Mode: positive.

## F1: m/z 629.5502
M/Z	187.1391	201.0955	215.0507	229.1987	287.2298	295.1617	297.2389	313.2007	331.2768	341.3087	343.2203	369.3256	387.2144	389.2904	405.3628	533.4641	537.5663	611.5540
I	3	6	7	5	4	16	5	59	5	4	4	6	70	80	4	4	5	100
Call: The ion is C41H73O4+. This scan alone may not settle the call. Much of the strong signal is not assigned to this ion. Eluted at 60.4 min.

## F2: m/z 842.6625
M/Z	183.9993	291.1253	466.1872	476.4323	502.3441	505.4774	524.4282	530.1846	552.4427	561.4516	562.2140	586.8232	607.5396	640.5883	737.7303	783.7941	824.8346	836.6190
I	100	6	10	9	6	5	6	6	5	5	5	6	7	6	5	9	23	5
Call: The ion is C48H93NO8P+. This scan alone may not settle the call. Eluted at 61.2 min.

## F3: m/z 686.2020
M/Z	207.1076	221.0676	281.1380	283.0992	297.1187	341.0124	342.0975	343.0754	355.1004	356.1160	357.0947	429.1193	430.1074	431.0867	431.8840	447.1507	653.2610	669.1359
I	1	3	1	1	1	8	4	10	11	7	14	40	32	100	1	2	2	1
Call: Reads as siloxane background ion. This scan alone may not settle the call. (p = 0.93). Eluted at 59.9 min.

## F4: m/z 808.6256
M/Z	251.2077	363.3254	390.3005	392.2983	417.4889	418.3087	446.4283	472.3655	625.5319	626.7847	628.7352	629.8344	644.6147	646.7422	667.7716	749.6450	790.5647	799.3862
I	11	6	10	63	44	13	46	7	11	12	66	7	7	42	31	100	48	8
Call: The ion is C47H87NO7P+. This scan alone may not settle the call. Much of the strong signal is not assigned to this ion. Eluted at 61.2 min.

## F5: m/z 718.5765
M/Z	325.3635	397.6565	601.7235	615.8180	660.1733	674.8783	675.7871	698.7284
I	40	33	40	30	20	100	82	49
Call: Tentative composition C40H81NO7P+. This scan alone may not settle the call. Eluted at 61.3 min.

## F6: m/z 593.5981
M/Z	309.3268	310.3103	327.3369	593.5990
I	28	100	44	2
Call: [M+H]+ of C38H76N2O2; a weak lead is CCCCCCCCCCCCCCCCCC(=O)NCCNC(=O)CCCCCCCCCCCCCCCCC or something close to it. (p = 0.52). Eluted at 61.5 min.
Chance of each structure for C38H76N2O2 [M+H]+: CCCCCCCCCCCCCCCCCC(=O)NCCNC(=O)CCCCCCCCCCCCCCCCC: 0.48; other: 0.52
Assigned peaks: 309.3268: C20H41N2+; 310.3103: C20H40NO+; 327.3369: C20H43N2O+; 593.5990: C38H77N2O2+ (precursor)

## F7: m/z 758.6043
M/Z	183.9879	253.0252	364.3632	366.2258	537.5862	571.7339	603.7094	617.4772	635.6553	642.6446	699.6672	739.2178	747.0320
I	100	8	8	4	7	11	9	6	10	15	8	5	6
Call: Candidate ion formulas, none certain: C43H85NO7P+ (48% of fragment height). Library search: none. Eluted at 59.9 min.

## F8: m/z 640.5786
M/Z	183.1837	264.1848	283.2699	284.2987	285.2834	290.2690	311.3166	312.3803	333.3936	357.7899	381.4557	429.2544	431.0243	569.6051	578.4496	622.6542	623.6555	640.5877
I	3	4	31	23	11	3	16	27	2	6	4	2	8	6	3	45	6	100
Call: Tentative composition C39H76NO5+. What was isolated is the M+2 isotope of that ion. Eluted at 60.2 min.

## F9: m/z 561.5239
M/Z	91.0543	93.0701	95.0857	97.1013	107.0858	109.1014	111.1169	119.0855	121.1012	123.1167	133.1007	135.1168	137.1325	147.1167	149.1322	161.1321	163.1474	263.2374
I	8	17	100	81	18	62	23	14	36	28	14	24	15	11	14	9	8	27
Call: Tentative composition C37H69O3+. This ion alone may not settle the call. (p = 0.59). Eluted at 60.5 min.
Assigned peaks: 91.0543: C7H7+; 93.0701: C7H9+; 95.0857: C7H11+; 97.1013: C7H13+; 107.0858: C8H11+; 109.1014: C8H13+; 111.1169: C8H15+; 119.0855: C9H11+; 121.1012: C9H13+; 123.1167: C9H15+; 133.1007: C10H13+; 135.1168: C10H15+; 137.1325: C10H17+; 147.1167: C11H15+; 149.1322: C11H17+; 161.1321: C12H17+; 163.1474: C12H19+; 263.2374: C18H31O+

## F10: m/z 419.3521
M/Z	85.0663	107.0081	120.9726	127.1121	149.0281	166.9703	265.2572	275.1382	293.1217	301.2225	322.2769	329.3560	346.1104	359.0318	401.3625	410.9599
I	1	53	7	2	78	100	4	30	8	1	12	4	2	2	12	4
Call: The ion is C27H47O3+. This scan alone may not settle the call. Much of the strong signal is not assigned to this ion. Eluted at 60.7 min.

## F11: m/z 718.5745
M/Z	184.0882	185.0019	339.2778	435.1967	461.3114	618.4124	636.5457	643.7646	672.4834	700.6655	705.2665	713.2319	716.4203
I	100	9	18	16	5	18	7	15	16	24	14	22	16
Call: Tentative composition C40H81NO7P+. This scan alone may not settle the call. Eluted at 60.2 min.

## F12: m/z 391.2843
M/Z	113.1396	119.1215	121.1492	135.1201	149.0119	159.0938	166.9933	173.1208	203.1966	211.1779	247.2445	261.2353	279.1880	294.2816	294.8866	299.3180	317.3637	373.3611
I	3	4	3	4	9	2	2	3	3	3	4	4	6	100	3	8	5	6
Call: Tentative composition C24H39O4+. This scan alone may not settle the call. Much of the strong signal is not assigned to this ion. Eluted at 61.4 min.

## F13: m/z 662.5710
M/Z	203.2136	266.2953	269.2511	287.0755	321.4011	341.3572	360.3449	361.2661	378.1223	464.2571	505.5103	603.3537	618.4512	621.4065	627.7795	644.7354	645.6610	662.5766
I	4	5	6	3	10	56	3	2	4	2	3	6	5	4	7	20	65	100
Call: Tentative composition C41H76NO5+. This ion alone may not settle the call. Much of the strong signal is not assigned to this ion. Eluted at 60.2 min.

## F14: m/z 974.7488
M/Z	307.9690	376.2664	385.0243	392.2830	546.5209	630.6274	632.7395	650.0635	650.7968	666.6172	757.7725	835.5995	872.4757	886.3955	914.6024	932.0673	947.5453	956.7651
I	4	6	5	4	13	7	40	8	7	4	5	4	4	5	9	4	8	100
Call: Tentative composition C54H104NO13+. This scan alone may not settle the call. Eluted at 60.9 min.

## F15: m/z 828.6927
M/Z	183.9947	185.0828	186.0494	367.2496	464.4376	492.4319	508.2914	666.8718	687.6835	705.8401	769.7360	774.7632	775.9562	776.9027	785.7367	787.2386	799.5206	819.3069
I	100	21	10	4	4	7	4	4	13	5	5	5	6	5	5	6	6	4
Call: Tentative composition C48H94NO9+. This ion alone may not settle the call. Much of the strong signal is not assigned to this ion. Eluted at 61.5 min.

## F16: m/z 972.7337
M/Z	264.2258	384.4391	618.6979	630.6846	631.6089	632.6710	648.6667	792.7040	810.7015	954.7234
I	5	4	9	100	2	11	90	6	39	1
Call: The ion is C54H102NO13+. This scan alone may not settle the call. (p = 0.98). Eluted at 60.3 min.
Assigned peaks: 632.6710: C43H86NO+; 648.6667: C43H86NO2+; 810.7015: C52H92NO5+

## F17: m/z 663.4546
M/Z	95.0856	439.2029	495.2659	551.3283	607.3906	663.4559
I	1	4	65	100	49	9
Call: Likely Tris(2,4-di-tert-butylphenyl)phosphate, CC(C)(C)c1ccc(OP(=O)(Oc2ccc(C(C)(C)C)cc2C(C)(C)C)Oc2ccc(C(C)(C)C)cc2C(C)(C)C)c(C(C)(C)C)c1 (C42H63O4P, [M+H]+). (p = 0.80). Eluted at 61.3 min.
Chance of each structure for C42H63O4P [M+H]+: Tris(2,4-di-tert-butylphenyl)phosphate, CC(C)(C)c1ccc(OP(=O)(Oc2ccc(C(C)(C)C)cc2C(C)(C)C)Oc2ccc(C(C)(C)C)cc2C(C)(C)C)c(C(C)(C)C)c1: 0.80; tris(3,5-ditert-butylphenyl) phosphate, CC(C)(C)c1cc(OP(=O)(Oc2cc(C(C)(C)C)cc(C(C)(C)C)c2)Oc2cc(C(C)(C)C)cc(C(C)(C)C)c2)cc(C(C)(C)C)c1: 0.04; other: 0.16
Assigned peaks: 495.2659: C30H40O4P+; 551.3283: C34H48O4P+; 607.3906: C38H56O4P+; 663.4559: C42H64O4P+ (precursor)

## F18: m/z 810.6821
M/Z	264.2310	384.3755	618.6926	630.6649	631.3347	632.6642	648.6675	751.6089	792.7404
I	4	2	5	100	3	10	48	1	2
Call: Likely the lipid HexCer 42:2;O2 (C48H91NO8, [M+H]+). (p = 0.71). Eluted at 61.5 min.
Assigned peaks: 618.6926: C43H88N+; 648.6675: C43H86NO2+

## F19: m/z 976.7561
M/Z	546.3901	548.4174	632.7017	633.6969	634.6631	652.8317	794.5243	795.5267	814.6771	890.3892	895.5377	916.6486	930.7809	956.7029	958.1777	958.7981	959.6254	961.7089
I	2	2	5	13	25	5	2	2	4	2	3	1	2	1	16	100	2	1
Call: Tentative composition C54H104NO13+. What was isolated is the M+2 isotope of that ion. Eluted at 61.0 min.

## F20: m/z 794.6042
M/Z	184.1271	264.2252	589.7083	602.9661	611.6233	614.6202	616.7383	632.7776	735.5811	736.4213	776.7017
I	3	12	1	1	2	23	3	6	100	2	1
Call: The ion is C44H86NNaO7P+. This scan alone may not settle the call. Much of the strong signal is not assigned to this ion. Eluted at 60.2 min.

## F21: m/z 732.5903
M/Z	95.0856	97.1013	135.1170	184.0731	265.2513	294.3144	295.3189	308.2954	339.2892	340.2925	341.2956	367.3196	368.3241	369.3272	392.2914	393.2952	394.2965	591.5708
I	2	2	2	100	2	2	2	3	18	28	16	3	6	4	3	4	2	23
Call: Tentative composition C41H83NO7P+. (p = 0.81). Eluted at 60.1 min.
Assigned peaks: 184.0731: C5H15NO4P+; 339.2892: C21H39O3+; 591.5708: C39H75O3+

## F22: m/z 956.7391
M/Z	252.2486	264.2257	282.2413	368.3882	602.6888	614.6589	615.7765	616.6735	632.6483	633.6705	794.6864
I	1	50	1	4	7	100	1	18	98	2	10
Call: A weak lead: Hex2Cer 42:1;O2, C54H103NO13, [M+H-H2O]+. This scan alone may not settle the call. (p = 0.62). Eluted at 61.1 min.
Assigned peaks: 368.3882: C24H50NO+; 614.6589: C43H84N+; 616.6735: C43H86N+; 794.6864: C48H92NO7+

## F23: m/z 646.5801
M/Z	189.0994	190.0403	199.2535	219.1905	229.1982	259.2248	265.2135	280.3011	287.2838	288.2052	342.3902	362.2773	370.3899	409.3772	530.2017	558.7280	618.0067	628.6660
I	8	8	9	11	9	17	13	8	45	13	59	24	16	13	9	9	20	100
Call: Tentative composition C41H76NO4+. This scan alone may not settle the call. Eluted at 60.4 min.

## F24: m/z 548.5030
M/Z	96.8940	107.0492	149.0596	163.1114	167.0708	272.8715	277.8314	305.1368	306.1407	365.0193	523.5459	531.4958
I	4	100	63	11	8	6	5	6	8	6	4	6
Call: Likely Irganox 1076, CCCCCCCCCCCCCCCCCCOC(=O)CCc1cc(C(C)(C)C)c(O)c(C(C)(C)C)c1 or a close isomer (C35H62O3, [M+NH4]+). Class: Fatty Acyls. (p = 0.79). Eluted at 60.6 min.
Chance of each structure for C35H62O3 [M+NH4]+: Irganox 1076, CCCCCCCCCCCCCCCCCCOC(=O)CCc1cc(C(C)(C)C)c(O)c(C(C)(C)C)c1: 0.79; other: 0.21
Assigned peaks: 107.0492: C7H7O+; 149.0596: C9H9O2+; 163.1114: C11H15O+; 167.0708: C9H11O3+

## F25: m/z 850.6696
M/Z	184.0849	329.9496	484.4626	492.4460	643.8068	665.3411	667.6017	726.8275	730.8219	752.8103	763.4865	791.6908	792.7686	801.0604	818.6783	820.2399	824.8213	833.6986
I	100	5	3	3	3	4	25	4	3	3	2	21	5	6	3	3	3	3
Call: Tentative composition C50H93NO7P+. This scan alone may not settle the call. Eluted at 60.6 min.

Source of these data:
Source: Homo sapiens
Acquired on: LTQ Orbitrap Velos
Preparation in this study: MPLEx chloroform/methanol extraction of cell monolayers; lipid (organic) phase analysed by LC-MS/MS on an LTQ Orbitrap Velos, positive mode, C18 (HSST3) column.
This injection: time: 12 h; strain: Calu-3; treatment: pandemic H1N1 influenza virus (Cal04); method: lipidomics LC-MS/MS, positive mode, C18 column, LTQ Orbitrap Velos; extract: MPLEx chloroform/methanol, organic phase (lipids); material: cultured lung cells, lipid extract
Data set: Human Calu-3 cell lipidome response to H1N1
Tags: omics, lipidomics, H7N9
